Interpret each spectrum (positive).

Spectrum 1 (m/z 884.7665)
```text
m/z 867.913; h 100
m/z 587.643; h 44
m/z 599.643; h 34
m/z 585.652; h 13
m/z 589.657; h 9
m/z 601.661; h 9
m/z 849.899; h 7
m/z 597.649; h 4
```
Composition C56H102NO6+; not identified further. This scan alone may not settle the call. Much of the strong signal is not assigned to this ion. Eluted at 27.1 min.

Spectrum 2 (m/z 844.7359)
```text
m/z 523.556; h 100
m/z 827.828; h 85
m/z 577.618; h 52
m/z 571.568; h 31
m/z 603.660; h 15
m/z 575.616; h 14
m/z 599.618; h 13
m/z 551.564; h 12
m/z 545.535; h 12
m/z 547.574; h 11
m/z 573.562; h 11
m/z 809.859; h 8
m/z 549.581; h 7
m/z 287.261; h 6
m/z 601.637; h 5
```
Ion formula probably C53H98NO6+. Eluted at 27.2 min.

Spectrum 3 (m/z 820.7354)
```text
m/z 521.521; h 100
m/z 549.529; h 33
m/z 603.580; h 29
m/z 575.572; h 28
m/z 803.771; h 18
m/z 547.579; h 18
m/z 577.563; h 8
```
Composition C51H98NO6+; not identified further. This scan alone may not settle the call. Eluted at 27.2 min.

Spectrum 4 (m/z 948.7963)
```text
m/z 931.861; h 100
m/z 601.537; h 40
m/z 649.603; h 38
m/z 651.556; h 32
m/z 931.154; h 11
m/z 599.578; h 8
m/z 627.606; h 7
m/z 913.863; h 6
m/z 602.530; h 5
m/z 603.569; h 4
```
Ion formula probably C61H106NO6+. Much of the strong signal is not assigned to this ion. Eluted at 27.2 min.

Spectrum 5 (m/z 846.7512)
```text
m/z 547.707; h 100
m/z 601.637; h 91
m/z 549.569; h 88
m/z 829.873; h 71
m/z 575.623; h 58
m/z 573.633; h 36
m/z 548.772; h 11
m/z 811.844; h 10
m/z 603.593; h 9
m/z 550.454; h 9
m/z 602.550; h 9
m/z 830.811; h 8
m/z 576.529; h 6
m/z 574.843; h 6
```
Ion formula probably C53H100NO6+. Eluted at 27.2 min.

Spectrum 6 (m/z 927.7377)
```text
m/z 623.648; h 100; ann C45H83+
m/z 645.687; h 95; ann C45H89O+
m/z 647.664; h 92
m/z 671.668; h 23
m/z 597.621; h 17
m/z 625.681; h 15
m/z 624.661; h 12
m/z 646.661; h 12
m/z 648.649; h 11
m/z 601.695; h 8
m/z 910.024; h 8
m/z 621.659; h 6
```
C59H100NaO6+; most likely C59H100O6 as [M+Na]+. No structure assigned. Class: Glycerolipids. This scan alone may not settle the call. Eluted at 27.2 min.

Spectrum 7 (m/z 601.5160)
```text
m/z 601.517; h 100; ann C39H69O4+ (precursor)
m/z 95.085; h 71; ann C7H11+
m/z 109.101; h 46; ann C8H13+
m/z 121.101; h 37; ann C9H13+
m/z 135.117; h 37; ann C10H15+
m/z 123.117; h 28; ann C9H15+
m/z 263.236; h 26; ann C18H31O+
m/z 149.132; h 22; ann C11H17+
m/z 97.101; h 22; ann C7H13+
m/z 265.252; h 21; ann C18H33O+
m/z 93.069; h 20; ann C7H9+
m/z 107.085; h 19; ann C8H11+
m/z 137.132; h 14; ann C10H17+
m/z 163.148; h 13; ann C12H19+
m/z 133.101; h 12; ann C10H13+
m/z 111.116; h 11; ann C8H15+
m/z 247.242; h 10; ann C18H31+
m/z 175.148; h 10; ann C13H19+
m/z 161.132; h 10; ann C12H17+
m/z 151.148; h 9; ann C11H19+
m/z 147.117; h 9; ann C11H15+
m/z 245.226; h 8; ann C18H29+
m/z 153.127; h 6; ann C10H17O+
m/z 119.085; h 6; ann C9H11+
m/z 545.492; h 6; ann C36H65O3+ loss of C3H4O
m/z 91.054; h 6; ann C7H7+
m/z 165.163; h 5; ann C12H21+
m/z 105.070; h 5; ann C8H9+
m/z 111.080; h 5; ann C7H11O+
m/z 177.164; h 4; ann C13H21+
m/z 189.164; h 4; ann C14H21+
m/z 527.480; h 4; ann C36H63O2+ loss of C3H6O2
m/z 139.111; h 4; ann C9H15O+
m/z 97.064; h 4; ann C6H9O+
m/z 99.080; h 3; ann C6H11O+
m/z 125.096; h 3; ann C8H13O+
```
C39H69O4+; most likely C39H70O5 as [M+H-H2O]+. No structure assigned. Eluted at 27.3 min.

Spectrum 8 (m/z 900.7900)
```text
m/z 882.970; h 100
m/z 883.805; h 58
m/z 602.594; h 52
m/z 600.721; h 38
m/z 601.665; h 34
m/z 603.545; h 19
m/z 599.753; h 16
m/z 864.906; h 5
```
Ion formula probably C57H104NO6+. The selected precursor is its M+2 isotope peak. Eluted at 27.3 min.

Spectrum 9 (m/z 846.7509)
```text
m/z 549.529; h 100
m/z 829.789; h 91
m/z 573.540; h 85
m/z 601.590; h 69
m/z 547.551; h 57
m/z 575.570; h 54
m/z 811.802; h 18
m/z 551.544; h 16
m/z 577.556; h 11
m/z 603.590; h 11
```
Ion formula probably C53H100NO6+. Eluted at 27.4 min.

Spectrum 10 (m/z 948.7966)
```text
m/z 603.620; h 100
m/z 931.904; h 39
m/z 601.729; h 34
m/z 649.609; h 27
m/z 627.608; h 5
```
Ion formula probably C61H106NO6+. This scan alone may not settle the call. Eluted at 27.4 min.

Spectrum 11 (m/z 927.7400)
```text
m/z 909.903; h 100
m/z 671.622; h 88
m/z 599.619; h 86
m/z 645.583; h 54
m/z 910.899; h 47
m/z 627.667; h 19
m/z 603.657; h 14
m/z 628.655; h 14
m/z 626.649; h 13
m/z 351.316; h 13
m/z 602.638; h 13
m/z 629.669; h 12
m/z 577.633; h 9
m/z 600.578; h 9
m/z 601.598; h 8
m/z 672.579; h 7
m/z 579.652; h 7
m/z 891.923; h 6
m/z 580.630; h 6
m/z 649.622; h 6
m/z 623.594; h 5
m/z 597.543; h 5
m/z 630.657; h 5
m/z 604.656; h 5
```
Composition C59H100NaO6+; not identified further. This scan alone may not settle the call. Eluted at 27.5 min.

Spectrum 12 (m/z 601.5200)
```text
m/z 601.516; h 100; ann C39H69O4+ (precursor)
m/z 95.085; h 12; ann C7H11+
m/z 109.101; h 8; ann C8H13+
m/z 263.236; h 8; ann C18H31O+
m/z 265.252; h 8; ann C18H33O+
m/z 121.101; h 7; ann C9H13+
m/z 135.117; h 7; ann C10H15+
m/z 123.116; h 6; ann C9H15+
m/z 149.132; h 5; ann C11H17+
m/z 97.101; h 4; ann C7H13+
m/z 247.242; h 3; ann C18H31+
m/z 107.085; h 3; ann C8H11+
m/z 163.148; h 3; ann C12H19+
m/z 93.069; h 3; ann C7H9+
m/z 137.132; h 3; ann C10H17+
m/z 245.226; h 3; ann C18H29+
m/z 133.101; h 2; ann C10H13+
m/z 161.132; h 2; ann C12H17+
m/z 111.116; h 2; ann C8H15+
m/z 151.148; h 2; ann C11H19+
m/z 175.148; h 2; ann C13H19+
m/z 147.117; h 2; ann C11H15+
m/z 261.221; h 1; ann C18H29O+
m/z 153.127; h 1; ann C10H17O+
m/z 339.288; h 1; ann C21H39O3+
m/z 119.085; h 1; ann C9H11+
m/z 177.163; h 1; ann C13H21+
m/z 165.163; h 1; ann C12H21+
m/z 111.080; h 1; ann C7H11O+
m/z 545.491; h 1; ann C36H65O3+ loss of C3H4O
m/z 91.054; h 1; ann C7H7+
m/z 319.263; h 1; ann C21H35O2+
m/z 189.163; h 1; ann C14H21+
m/z 105.069; h 1; ann C8H9+
m/z 264.240; h 1
m/z 527.479; h 1; ann C36H63O2+ loss of C3H6O2
```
C39H69O4+; most likely C39H70O5 as [M+H-H2O]+. No structure assigned. Eluted at 27.5 min.

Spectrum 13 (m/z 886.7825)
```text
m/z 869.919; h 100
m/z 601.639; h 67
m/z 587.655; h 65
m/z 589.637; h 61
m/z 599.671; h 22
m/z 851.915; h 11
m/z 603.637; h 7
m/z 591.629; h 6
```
Ion formula probably C56H104NO6+. This scan alone may not settle the call. Eluted at 27.5 min.

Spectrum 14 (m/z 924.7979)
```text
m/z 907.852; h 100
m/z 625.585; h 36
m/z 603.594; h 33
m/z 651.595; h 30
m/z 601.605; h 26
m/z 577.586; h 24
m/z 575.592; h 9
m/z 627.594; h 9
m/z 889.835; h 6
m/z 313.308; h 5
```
Composition C59H106NO6+; not identified further. This scan alone may not settle the call. Eluted at 27.6 min.

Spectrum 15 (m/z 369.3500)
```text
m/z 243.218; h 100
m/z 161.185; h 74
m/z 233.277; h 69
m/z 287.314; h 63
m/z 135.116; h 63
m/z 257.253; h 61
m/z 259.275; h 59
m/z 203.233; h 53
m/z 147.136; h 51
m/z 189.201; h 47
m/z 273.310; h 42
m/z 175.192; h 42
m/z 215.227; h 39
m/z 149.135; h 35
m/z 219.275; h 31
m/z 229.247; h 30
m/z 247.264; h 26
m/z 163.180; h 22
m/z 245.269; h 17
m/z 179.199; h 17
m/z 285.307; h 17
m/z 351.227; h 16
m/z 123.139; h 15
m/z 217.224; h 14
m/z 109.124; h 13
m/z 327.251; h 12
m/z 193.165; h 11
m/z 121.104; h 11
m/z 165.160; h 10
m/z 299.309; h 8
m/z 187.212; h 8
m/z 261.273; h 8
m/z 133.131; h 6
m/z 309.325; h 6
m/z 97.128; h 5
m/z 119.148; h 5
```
Composition C27H45+; not identified further. This scan alone may not settle the call. Much of the strong signal is not assigned to this ion. Eluted at 27.6 min.

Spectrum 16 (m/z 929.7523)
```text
m/z 647.647; h 100; ann C47H83+
m/z 625.667; h 51
m/z 673.668; h 33
m/z 599.598; h 16; ann C38H79O4+
m/z 648.587; h 12
m/z 623.679; h 10
m/z 649.626; h 9
m/z 626.676; h 6
m/z 911.971; h 5
m/z 603.625; h 4
```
Ion formula probably C59H102NaO6+. Eluted at 27.6 min.

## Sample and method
Organism: Homo sapiens
Acquired on: LTQ Velos ETD
Preparation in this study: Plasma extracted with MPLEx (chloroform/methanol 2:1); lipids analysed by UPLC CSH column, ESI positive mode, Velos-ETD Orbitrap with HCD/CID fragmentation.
Sample: material: blood plasma; method: LC-MS/MS lipidomics, positive mode
Title: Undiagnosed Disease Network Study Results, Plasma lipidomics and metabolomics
